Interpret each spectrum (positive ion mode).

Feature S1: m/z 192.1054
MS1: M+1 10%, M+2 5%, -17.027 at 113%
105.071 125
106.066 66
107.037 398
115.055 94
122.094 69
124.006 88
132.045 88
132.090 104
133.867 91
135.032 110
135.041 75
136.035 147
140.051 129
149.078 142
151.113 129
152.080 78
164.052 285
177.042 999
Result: No confident formula. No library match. tR 2.3 min. Collision energy 15.

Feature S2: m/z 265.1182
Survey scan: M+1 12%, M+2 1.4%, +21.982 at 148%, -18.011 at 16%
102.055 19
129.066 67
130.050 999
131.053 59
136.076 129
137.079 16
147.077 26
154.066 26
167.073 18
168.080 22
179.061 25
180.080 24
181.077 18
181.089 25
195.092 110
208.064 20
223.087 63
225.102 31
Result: Likely Phenylacetylglutamine, NC(=O)CCC(NC(=O)Cc1ccccc1)C(=O)O (C13H16N2O4, [M+H]+). Likely class: Carboxylic acids and derivatives. tR 2.3 min. Collision energy 15.
Assigned peaks: 129.066 C5H9N2O2+ | 130.050 C5H8NO3+ | 136.076 C8H10NO+
Structure candidates for C13H16N2O4 [M+H]+, most likely first: 0.77 Phenylacetylglutamine, NC(=O)CCC(NC(=O)Cc1ccccc1)C(=O)O | 0.23 not listed

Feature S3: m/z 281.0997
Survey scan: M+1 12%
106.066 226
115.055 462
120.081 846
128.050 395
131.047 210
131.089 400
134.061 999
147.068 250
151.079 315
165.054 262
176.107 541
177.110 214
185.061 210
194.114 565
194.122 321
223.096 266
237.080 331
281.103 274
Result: By mass alone: 128.050 C9H6N+, 120.081 C8H10N+, 115.055 C9H7+, 106.066 C7H8N+. No confident formula. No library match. tR 2.5 min. Collision energy 15.

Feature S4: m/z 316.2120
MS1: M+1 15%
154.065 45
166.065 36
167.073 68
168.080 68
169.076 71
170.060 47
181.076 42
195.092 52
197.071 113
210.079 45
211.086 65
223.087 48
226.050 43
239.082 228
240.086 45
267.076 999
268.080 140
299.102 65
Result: Best ion formula, uncertain: C16H30NO5+. A better scan would help confirm this. Some main peaks are unassigned, so the spectrum may be mixed. tR 2.5 min. Collision energy 15.

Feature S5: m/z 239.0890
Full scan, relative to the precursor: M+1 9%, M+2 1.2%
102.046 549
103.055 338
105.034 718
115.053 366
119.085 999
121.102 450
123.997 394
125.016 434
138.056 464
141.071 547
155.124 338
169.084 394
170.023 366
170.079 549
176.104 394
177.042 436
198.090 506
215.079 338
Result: By mass alone: 103.055 C8H7+. No confident formula. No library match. tR 2.6 min. Collision energy 15.

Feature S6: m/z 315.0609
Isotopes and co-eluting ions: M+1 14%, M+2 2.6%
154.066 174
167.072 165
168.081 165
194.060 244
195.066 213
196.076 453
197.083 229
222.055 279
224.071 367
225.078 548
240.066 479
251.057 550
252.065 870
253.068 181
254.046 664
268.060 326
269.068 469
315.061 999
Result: Likely formula C15H10N2O6 ([M+H]+, ion C15H11N2O6+). tR 2.7 min. Collision energy 15.
Assigned peaks: 154.066 C11H8N+ | 168.081 C12H10N+ | 194.060 C13H8NO+ | 196.076 C13H10NO+ | 222.055 C14H8NO2+ loss of CH3NO4 | 224.071 C14H10NO2+ loss of CHNO4 | 240.066 C14H10NO3+ loss of CHNO3 | 254.046 C14H8NO4+ loss of CH3NO2 | 315.061 C15H11N2O6+ precursor

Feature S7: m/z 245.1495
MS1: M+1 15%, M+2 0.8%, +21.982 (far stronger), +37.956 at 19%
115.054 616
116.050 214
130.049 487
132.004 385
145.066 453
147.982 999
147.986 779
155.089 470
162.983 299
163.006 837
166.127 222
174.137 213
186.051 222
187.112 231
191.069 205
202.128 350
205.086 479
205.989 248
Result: Best ion formula, uncertain: C11H21N2O4+. Another ion of the same compound would help confirm this. Some main peaks are unassigned, so the spectrum may be mixed. tR 2.7 min. Collision energy 15.

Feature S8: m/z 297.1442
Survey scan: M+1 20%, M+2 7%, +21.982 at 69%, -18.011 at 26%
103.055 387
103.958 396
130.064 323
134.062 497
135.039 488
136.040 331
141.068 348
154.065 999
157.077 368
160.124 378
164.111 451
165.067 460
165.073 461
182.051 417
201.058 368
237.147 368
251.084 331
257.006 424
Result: Best ion formula, uncertain: C14H21N2O5+. A better scan would help confirm this. tR 2.7 min. Collision energy 15.
Assigned peaks: 103.055 C8H7+ | 130.064 C9H8N+ | 135.039 C3H7N2O4+ | 136.040 C7H6NO2+ | 154.065 C11H8N+ | 157.077 C10H9N2+ | 165.067 C8H9N2O2+

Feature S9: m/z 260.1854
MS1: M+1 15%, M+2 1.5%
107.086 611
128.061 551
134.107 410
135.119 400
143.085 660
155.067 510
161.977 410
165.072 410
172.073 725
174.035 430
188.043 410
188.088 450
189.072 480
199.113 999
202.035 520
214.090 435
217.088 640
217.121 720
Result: No confident formula. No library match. tR 2.8 min. Collision energy 15.

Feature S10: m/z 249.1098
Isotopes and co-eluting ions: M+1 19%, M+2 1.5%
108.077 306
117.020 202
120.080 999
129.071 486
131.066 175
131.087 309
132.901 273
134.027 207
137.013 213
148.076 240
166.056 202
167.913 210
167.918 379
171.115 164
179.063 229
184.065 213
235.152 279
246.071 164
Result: No confident formula. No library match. tR 2.9 min. Collision energy 15.

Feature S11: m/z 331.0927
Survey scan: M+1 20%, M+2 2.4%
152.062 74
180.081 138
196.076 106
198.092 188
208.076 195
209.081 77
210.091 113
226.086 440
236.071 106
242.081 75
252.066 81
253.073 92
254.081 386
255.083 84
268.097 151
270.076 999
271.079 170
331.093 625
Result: Tentatively COC(=O)c1c(C)nc(C)c(C(=O)O)c1-c1ccccc1[N+](=O)[O-] or a related isomer (C16H14N2O6, [M+H]+). tR 2.9 min. Collision energy 15.
Assigned peaks: 180.081 C13H10N+ | 196.076 C13H10NO+ | 198.092 C13H12NO+ | 208.076 C14H10NO+ | 210.091 C14H12NO+ | 226.086 C14H12NO2+ | 236.071 C15H10NO2+ loss of CH5NO4 | 242.081 C14H12NO3+ loss of C2H3NO3 | 252.066 C15H10NO3+ loss of CH5NO3 | 254.081 C15H12NO3+ loss of CH3NO3 | 270.076 C15H12NO4+ loss of CH3NO2 | 331.093 C16H15N2O6+ precursor
Structure candidates for C16H14N2O6 [M+H]+, most likely first: 0.41 COC(=O)c1c(C)nc(C)c(C(=O)O)c1-c1ccccc1[N+](=O)[O-] | 0.59 not listed

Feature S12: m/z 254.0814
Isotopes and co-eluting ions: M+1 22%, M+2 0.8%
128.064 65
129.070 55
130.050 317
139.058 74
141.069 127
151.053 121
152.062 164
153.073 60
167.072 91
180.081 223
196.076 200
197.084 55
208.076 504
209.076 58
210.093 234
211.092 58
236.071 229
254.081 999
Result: Likely formula C15H11NO3 ([M+H]+, ion C15H12NO3+). tR 3.0 min. Collision energy 15.
Assigned peaks: 129.070 C10H9+ | 141.069 C11H9+ | 151.053 C12H7+ | 180.081 C13H10N+ loss of C2H2O3 | 196.076 C13H10NO+ loss of C2H2O2 | 208.076 C14H10NO+ loss of CH2O2 | 236.071 C15H10NO2+ loss of H2O | 254.081 C15H12NO3+ precursor

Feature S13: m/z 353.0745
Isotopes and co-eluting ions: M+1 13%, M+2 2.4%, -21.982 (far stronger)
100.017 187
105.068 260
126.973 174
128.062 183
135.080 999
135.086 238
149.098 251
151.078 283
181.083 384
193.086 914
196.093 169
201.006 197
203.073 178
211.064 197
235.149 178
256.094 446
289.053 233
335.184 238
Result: Best ion formula, uncertain: C16H14N2NaO6+. Another ion of the same compound would help confirm this. tR 3.0 min. Collision energy 15.

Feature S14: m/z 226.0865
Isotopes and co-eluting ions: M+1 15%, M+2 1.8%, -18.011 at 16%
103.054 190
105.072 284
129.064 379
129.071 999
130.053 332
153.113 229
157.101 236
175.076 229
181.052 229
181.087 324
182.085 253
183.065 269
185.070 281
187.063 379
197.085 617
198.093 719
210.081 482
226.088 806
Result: Best ion formula, uncertain: C14H12NO2+. Some main peaks are unassigned, so the spectrum may be mixed. tR 3.0 min. Collision energy 15.

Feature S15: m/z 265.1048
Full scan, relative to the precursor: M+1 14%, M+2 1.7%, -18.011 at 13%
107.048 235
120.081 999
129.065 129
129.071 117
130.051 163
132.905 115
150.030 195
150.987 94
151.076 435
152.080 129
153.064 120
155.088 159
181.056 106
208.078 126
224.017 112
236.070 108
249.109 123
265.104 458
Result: No confident formula. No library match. tR 3.1 min. Collision energy 15.

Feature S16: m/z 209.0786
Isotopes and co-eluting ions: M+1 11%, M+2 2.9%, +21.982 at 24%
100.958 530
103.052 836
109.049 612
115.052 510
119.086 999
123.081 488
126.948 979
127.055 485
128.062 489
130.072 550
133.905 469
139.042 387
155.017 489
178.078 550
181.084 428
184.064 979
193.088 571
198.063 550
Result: Precursor loses CO to 181.084. No confident formula. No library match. tR 3.1 min. Collision energy 15.

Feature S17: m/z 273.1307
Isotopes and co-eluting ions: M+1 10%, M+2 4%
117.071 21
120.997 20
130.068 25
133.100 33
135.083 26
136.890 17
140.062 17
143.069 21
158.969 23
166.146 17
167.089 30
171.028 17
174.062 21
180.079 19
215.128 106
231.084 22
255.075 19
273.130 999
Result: Precursor loses C3H6 to 231.084. By mass alone: 117.071 C9H9+. No confident formula. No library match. tR 3.1 min. Collision energy 15.

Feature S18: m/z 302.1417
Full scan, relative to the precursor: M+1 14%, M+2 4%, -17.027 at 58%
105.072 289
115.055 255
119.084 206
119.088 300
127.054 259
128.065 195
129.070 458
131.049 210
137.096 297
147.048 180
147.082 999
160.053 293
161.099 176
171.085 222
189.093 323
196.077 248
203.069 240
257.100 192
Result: Formula candidates: C14H24NO4S+ 0.58. If right, neutral C14H23NO4S, [M+H]+. Assuming C14H24NO4S+: peaks explained: 189.093 C9H17O2S+, 171.085 C9H15OS+, 161.099 C8H17OS+, 147.082 C10H11O+, 147.048 C6H11O2S+, 137.096 C9H13O+, 131.049 C9H7O+, 129.070 C10H9+, 127.054 C10H7+, 119.088 C6H15S+, 115.055 C9H7+. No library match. tR 3.1 min. Collision energy 15.

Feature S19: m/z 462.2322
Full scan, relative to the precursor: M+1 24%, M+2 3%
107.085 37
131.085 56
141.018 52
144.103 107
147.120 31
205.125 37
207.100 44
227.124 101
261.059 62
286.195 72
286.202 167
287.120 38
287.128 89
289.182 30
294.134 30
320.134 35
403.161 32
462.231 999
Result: Precursor loses C3H9N to 403.161, C6H8O6 to 286.202. By mass alone: 144.103 C7H14NO2+. No confident formula. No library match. tR 3.4 min. Collision energy 15.

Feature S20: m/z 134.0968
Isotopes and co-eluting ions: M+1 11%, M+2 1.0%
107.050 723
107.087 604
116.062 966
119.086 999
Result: Composition C9H12N+; not identified further. tR 3.4 min. Collision energy 15.

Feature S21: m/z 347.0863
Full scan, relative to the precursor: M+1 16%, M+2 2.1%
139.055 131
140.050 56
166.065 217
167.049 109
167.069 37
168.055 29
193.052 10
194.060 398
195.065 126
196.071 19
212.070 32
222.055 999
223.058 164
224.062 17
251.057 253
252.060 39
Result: Formula candidates: C16H15N2O7+ 0.64; C17H16FN2O3S+ 0.08. If right, neutral C16H14N2O7, [M+H]+. Assuming C16H15N2O7+: main product ions: 222.055 C14H8NO2+, 194.060 C13H8NO+, 167.049 C12H7O+, 166.065 C12H8N+, 140.050 C10H6N+, 139.055 C11H7+. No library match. tR 3.5 min. Collision energy 15.

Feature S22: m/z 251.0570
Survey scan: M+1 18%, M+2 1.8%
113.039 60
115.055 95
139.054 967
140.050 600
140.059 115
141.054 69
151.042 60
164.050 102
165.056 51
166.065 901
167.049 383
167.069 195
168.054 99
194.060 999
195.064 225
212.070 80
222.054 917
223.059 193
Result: By mass alone: 115.055 C9H7+, 113.039 C9H5+. No confident formula. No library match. tR 3.5 min. Collision energy 15.

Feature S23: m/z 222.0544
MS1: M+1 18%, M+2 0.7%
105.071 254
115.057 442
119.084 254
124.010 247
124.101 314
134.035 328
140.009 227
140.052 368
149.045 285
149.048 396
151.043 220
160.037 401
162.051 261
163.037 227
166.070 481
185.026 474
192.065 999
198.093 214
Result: Best ion formula, uncertain: C14H8NO2+. Another ion of the same compound would help confirm this. Some main peaks are unassigned, so the spectrum may be mixed. tR 3.6 min. Collision energy 15.

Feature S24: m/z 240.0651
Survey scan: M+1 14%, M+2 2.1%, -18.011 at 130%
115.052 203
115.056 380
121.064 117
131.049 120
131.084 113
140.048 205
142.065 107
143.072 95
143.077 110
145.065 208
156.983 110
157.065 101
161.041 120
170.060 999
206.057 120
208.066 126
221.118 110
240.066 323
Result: Best ion formula, uncertain: C14H10NO3+. tR 3.6 min. Collision energy 15.

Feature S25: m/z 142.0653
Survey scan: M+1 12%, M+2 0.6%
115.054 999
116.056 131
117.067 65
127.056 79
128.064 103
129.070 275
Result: Composition C10H8N+; not identified further. A better scan would help confirm this. tR 3.6 min. Collision energy 15.
Assigned peaks: 115.054 C9H7+ loss of HCN

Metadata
Acquired on: Waters SYNAPT G2-S
